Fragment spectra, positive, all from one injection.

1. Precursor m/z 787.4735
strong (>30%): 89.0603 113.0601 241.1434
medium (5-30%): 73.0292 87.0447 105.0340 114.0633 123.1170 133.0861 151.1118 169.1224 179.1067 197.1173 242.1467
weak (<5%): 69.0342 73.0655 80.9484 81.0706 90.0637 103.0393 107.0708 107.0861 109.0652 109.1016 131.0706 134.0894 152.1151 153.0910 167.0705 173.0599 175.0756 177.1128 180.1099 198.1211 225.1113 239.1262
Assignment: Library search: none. Formula: undetermined. Fragments with one fitting formula: 123.1170 C9H15+, 113.0601 C6H9O2+, 89.0603 C4H9O2+, 87.0447 C4H7O2+, 73.0292 C3H5O2+. Retention 9.9 min.

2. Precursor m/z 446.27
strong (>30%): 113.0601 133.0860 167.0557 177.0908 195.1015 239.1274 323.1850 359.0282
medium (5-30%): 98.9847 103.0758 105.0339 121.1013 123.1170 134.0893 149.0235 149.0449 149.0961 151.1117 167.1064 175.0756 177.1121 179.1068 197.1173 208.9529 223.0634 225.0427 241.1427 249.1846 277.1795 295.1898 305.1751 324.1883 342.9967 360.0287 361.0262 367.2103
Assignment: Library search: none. Formula: undetermined. Fragments with one fitting formula: 123.1170 C9H15+, 121.1013 C9H13+, 113.0601 C6H9O2+, 103.0758 C5H11O2+. Retention 9.9 min.

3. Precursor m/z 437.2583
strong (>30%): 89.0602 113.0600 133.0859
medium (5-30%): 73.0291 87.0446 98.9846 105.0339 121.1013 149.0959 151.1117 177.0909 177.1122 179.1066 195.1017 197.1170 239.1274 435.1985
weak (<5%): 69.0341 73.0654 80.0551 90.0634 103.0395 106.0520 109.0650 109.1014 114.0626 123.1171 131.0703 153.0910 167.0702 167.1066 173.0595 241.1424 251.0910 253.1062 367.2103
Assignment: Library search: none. Formula: undetermined. Fragments with one fitting formula: 121.1013 C9H13+, 113.0600 C6H9O2+, 89.0602 C4H9O2+, 87.0446 C4H7O2+, 73.0291 C3H5O2+. Retention 9.9 min.

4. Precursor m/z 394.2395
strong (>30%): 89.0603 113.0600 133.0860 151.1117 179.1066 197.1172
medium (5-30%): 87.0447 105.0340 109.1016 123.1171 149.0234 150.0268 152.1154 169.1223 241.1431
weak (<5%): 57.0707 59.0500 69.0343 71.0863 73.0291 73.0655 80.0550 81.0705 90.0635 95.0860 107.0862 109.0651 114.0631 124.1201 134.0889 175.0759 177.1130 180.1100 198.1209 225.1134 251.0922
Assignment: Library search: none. Formula: undetermined. Fragments with one fitting formula: 123.1171 C9H15+, 113.0600 C6H9O2+, 109.1016 C8H13+, 89.0603 C4H9O2+, 87.0447 C4H7O2+. Retention 9.9 min.

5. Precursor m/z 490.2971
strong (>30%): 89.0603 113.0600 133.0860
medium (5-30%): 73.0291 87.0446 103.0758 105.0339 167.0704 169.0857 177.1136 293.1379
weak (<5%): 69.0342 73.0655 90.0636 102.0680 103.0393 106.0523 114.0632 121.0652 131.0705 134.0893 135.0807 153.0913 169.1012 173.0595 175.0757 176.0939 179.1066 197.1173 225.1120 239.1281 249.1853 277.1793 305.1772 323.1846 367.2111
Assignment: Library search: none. Formula: undetermined. Fragments with one fitting formula: 113.0600 C6H9O2+, 103.0758 C5H11O2+, 89.0603 C4H9O2+, 87.0446 C4H7O2+, 73.0291 C3H5O2+. Retention 9.9 min.

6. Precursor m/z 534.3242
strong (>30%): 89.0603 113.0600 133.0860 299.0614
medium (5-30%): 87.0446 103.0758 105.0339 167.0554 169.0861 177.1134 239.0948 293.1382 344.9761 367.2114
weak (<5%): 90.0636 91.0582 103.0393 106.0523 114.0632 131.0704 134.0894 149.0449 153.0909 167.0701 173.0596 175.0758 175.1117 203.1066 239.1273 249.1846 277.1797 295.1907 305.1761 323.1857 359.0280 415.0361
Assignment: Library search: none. Formula: undetermined. Fragments with one fitting formula: 113.0600 C6H9O2+, 103.0758 C5H11O2+, 89.0603 C4H9O2+, 87.0446 C4H7O2+. Retention 9.9 min.

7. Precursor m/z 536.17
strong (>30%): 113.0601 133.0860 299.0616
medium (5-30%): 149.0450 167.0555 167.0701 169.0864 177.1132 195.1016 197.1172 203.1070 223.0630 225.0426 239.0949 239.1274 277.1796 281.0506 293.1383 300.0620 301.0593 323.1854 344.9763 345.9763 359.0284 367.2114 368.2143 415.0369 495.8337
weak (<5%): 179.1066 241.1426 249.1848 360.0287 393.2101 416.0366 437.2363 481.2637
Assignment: Reads as siloxane background ion. A better scan would help confirm this. Estimated probability 0.93. Retention 9.9 min.

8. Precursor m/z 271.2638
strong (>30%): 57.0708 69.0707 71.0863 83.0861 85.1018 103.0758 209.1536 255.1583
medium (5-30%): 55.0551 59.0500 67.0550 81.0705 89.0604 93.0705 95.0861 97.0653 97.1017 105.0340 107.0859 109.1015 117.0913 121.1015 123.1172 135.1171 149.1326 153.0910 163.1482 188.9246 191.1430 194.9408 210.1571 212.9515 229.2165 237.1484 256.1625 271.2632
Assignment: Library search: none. Formula: undetermined. Fragments with one fitting formula: 117.0913 C6H13O2+, 103.0758 C5H11O2+, 97.1017 C7H13+, 89.0604 C4H9O2+, 85.1018 C6H13+, 83.0861 C6H11+, 71.0863 C5H11+, 69.0707 C5H9+, 67.0550 C5H7+, 59.0500 C3H7O+, 57.0708 C4H9+, 55.0551 C4H7+. Retention 9.9 min.

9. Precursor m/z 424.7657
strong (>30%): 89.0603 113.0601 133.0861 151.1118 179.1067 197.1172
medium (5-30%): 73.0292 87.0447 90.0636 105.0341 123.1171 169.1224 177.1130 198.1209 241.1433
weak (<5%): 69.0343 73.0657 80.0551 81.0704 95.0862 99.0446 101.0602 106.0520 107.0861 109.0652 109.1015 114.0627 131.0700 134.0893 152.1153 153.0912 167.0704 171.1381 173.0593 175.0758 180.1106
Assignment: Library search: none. Formula: undetermined. Fragments with one fitting formula: 123.1171 C9H15+, 113.0601 C6H9O2+, 89.0603 C4H9O2+, 87.0447 C4H7O2+, 73.0292 C3H5O2+. Retention 10.0 min.

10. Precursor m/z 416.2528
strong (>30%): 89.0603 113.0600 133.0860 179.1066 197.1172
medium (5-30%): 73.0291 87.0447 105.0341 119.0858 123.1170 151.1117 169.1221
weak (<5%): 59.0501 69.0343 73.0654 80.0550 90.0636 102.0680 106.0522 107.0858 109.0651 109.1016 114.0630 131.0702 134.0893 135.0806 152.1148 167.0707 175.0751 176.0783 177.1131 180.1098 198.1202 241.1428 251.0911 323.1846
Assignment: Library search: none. Formula: undetermined. Fragments with one fitting formula: 123.1170 C9H15+, 119.0858 C9H11+, 113.0600 C6H9O2+, 89.0603 C4H9O2+, 87.0447 C4H7O2+, 73.0291 C3H5O2+. Retention 10.0 min.

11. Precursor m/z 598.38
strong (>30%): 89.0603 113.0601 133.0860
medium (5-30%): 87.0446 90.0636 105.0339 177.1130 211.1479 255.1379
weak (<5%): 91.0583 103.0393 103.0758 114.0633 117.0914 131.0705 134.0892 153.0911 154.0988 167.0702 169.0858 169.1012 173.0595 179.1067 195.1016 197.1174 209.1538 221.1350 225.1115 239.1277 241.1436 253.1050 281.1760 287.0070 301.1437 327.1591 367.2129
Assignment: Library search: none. Formula: undetermined. Fragments with one fitting formula: 113.0601 C6H9O2+, 89.0603 C4H9O2+, 87.0446 C4H7O2+. Retention 10.0 min.

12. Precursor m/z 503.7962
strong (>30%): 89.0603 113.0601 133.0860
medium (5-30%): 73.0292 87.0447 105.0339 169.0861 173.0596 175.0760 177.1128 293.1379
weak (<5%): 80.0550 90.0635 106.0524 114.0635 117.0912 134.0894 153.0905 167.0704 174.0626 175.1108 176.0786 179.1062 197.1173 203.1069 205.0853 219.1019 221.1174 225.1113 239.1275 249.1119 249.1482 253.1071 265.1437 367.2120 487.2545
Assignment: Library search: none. Formula: undetermined. Fragments with one fitting formula: 113.0601 C6H9O2+, 89.0603 C4H9O2+, 87.0447 C4H7O2+, 73.0292 C3H5O2+. Retention 10.0 min.

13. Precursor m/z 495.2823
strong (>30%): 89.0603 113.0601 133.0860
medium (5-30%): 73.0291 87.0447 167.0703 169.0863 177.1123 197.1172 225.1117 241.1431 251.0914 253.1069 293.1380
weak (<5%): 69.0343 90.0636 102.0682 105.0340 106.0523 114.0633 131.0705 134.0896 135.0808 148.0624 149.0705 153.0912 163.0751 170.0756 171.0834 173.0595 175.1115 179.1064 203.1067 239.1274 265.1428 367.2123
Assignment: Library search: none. Formula: undetermined. Fragments with one fitting formula: 113.0601 C6H9O2+, 89.0603 C4H9O2+, 87.0447 C4H7O2+, 73.0291 C3H5O2+. Retention 10.0 min.

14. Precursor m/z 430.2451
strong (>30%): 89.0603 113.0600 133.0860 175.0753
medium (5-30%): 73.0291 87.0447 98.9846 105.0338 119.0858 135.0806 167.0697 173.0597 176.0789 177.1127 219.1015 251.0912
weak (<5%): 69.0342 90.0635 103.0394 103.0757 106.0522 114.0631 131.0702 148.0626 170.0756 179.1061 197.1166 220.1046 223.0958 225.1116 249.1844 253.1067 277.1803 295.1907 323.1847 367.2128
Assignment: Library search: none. Formula: undetermined. Fragments with one fitting formula: 119.0858 C9H11+, 113.0600 C6H9O2+, 89.0603 C4H9O2+, 87.0447 C4H7O2+, 73.0291 C3H5O2+. Retention 10.0 min.

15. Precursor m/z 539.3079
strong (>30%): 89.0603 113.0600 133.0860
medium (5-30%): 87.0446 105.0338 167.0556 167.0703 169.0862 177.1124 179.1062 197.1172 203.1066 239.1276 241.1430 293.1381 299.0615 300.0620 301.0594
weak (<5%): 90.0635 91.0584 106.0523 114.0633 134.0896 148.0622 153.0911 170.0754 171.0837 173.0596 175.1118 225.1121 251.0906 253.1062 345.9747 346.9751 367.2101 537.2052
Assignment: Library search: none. Formula: undetermined. Fragments with one fitting formula: 113.0600 C6H9O2+, 89.0603 C4H9O2+, 87.0446 C4H7O2+. Retention 10.0 min.

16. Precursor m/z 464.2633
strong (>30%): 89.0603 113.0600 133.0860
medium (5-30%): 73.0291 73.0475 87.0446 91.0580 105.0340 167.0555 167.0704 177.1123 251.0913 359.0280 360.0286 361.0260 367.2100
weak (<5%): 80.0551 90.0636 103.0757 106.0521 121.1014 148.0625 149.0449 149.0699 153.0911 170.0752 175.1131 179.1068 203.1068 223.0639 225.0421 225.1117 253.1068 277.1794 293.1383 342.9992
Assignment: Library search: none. Formula: undetermined. Fragments with one fitting formula: 113.0600 C6H9O2+, 89.0603 C4H9O2+, 87.0446 C4H7O2+, 73.0291 C3H5O2+. Retention 10.0 min.

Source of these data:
Sample origin: Theonella swinhoei
Acquired on: Q Exactive
Preparation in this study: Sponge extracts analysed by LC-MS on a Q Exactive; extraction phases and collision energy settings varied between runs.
Project: Theonella swinhoei (white chemotype)
